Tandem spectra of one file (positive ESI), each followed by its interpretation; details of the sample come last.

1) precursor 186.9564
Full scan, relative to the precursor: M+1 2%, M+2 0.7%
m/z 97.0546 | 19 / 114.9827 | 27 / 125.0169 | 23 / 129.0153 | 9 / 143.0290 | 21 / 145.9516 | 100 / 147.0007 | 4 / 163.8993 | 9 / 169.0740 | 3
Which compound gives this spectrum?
Likely inorganic or metal-containing ion. A better scan would help confirm this. (p = 0.78). Elutes at 29.2 min. Energy setting: 35.

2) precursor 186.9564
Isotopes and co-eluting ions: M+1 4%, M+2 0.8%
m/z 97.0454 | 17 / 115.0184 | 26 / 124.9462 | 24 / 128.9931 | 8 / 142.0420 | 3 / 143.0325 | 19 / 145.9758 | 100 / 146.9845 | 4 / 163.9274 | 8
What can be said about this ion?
Likely inorganic or metal-containing ion. A better scan would help confirm this. (p = 0.78). Elutes at 29.2 min. Energy setting: 35.

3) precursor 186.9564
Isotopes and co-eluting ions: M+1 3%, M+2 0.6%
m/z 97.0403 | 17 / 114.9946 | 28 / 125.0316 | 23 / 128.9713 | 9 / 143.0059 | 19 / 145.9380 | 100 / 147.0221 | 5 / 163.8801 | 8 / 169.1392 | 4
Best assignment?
Likely inorganic or metal-containing ion. A better scan would help confirm this. (p = 0.78). Elutes at 29.3 min. Energy setting: 35.

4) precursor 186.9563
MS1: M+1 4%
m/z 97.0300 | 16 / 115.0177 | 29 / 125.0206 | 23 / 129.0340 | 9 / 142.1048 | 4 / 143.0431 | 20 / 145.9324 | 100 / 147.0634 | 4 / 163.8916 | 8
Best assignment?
Likely inorganic or metal-containing ion. A better scan would help confirm this. (p = 0.78). Elutes at 29.3 min. Energy setting: 35.

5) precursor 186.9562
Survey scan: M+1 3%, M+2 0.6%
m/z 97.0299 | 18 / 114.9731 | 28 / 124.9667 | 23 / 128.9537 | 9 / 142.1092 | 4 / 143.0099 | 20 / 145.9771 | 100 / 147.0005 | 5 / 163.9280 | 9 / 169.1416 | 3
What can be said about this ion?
Likely inorganic or metal-containing ion. A better scan would help confirm this. (p = 0.78). Elutes at 29.3 min. Energy setting: 35.

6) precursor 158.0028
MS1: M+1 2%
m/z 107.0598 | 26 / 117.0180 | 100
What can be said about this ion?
Likely inorganic or metal-containing ion. A better scan would help confirm this. (p = 0.78). Elutes at 29.4 min. Energy setting: 35.

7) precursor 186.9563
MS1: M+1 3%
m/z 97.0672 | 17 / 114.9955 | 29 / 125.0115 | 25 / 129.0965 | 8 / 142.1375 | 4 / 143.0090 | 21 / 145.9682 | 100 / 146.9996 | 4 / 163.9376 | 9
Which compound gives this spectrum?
Likely inorganic or metal-containing ion. A better scan would help confirm this. (p = 0.78). Elutes at 29.4 min. Energy setting: 35.

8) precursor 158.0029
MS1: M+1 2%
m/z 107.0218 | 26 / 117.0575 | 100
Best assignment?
Likely inorganic or metal-containing ion. A better scan would help confirm this. (p = 0.78). Elutes at 29.4 min. Energy setting: 35.

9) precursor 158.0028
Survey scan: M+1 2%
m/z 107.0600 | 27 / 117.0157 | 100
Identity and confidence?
Likely inorganic or metal-containing ion. A better scan would help confirm this. (p = 0.78). Elutes at 29.4 min. Energy setting: 35.

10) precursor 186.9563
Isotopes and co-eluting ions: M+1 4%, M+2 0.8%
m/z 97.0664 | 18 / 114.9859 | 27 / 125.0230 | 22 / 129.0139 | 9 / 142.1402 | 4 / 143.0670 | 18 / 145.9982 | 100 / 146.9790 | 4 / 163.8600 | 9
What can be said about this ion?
Likely inorganic or metal-containing ion. A better scan would help confirm this. (p = 0.78). Elutes at 29.5 min. Energy setting: 35.

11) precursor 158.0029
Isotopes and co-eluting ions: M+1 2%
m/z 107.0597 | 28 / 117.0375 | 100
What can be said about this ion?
Likely inorganic or metal-containing ion. A better scan would help confirm this. (p = 0.78). Elutes at 29.5 min. Energy setting: 35.

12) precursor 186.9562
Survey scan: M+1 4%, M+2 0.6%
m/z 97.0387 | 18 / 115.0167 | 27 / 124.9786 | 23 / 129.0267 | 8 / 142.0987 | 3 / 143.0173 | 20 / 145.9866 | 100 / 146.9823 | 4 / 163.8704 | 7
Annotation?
Likely inorganic or metal-containing ion. (p = 0.80). Elutes at 29.5 min. Energy setting: 35.

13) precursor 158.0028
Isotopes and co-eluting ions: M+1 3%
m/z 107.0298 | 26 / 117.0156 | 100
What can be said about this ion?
Likely inorganic or metal-containing ion. A better scan would help confirm this. (p = 0.77). Elutes at 29.5 min. Energy setting: 35.

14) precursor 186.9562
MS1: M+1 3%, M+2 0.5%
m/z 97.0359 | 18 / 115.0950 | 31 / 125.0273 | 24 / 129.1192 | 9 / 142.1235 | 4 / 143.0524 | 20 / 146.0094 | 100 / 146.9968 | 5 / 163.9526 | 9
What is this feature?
Likely inorganic or metal-containing ion. A better scan would help confirm this. (p = 0.78). Elutes at 29.6 min. Energy setting: 35.

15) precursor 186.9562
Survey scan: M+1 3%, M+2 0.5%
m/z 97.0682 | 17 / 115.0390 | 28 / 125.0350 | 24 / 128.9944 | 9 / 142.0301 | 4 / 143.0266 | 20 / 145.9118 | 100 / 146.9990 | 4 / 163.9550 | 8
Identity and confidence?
Likely inorganic or metal-containing ion. A better scan would help confirm this. (p = 0.78). Elutes at 29.6 min. Energy setting: 35.

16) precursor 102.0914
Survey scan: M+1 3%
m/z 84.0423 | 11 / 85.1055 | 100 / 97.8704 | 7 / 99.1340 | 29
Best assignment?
Tentative composition C5H12NO+. A better scan would help confirm this. Much of the strong signal is not assigned to this ion. Elutes at 29.6 min. Energy setting: 35.

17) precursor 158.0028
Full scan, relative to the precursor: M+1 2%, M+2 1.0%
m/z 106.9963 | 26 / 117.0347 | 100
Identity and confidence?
Likely inorganic or metal-containing ion. A better scan would help confirm this. (p = 0.78). Elutes at 29.6 min. Energy setting: 35.

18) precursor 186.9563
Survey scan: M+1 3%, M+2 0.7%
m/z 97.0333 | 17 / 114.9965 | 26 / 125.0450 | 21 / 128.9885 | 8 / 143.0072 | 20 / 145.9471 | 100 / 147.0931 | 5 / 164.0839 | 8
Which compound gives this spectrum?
Likely inorganic or metal-containing ion. A better scan would help confirm this. (p = 0.78). Elutes at 29.6 min. Energy setting: 35.

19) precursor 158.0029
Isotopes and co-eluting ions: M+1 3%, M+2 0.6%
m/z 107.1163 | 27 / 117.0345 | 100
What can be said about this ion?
Likely inorganic or metal-containing ion. A better scan would help confirm this. (p = 0.78). Elutes at 29.7 min. Energy setting: 35.

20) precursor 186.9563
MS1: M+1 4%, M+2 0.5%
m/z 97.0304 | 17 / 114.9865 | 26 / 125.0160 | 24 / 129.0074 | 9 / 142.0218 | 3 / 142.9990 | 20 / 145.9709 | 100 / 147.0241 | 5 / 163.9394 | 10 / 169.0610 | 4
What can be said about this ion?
Likely inorganic or metal-containing ion. A better scan would help confirm this. (p = 0.78). Elutes at 29.7 min. Energy setting: 35.

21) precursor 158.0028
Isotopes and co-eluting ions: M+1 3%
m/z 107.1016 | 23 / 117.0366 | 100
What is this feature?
Likely inorganic or metal-containing ion. A better scan would help confirm this. (p = 0.78). Elutes at 29.7 min. Energy setting: 35.

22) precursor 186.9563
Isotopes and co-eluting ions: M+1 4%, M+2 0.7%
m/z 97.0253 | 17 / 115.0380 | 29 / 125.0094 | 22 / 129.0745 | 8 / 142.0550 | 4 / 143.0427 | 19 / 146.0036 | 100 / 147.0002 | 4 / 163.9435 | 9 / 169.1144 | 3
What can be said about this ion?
Likely inorganic or metal-containing ion. A better scan would help confirm this. (p = 0.78). Elutes at 29.7 min. Energy setting: 35.

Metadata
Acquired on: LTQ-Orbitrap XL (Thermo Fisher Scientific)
Sample metadata: a blank or control run
Project: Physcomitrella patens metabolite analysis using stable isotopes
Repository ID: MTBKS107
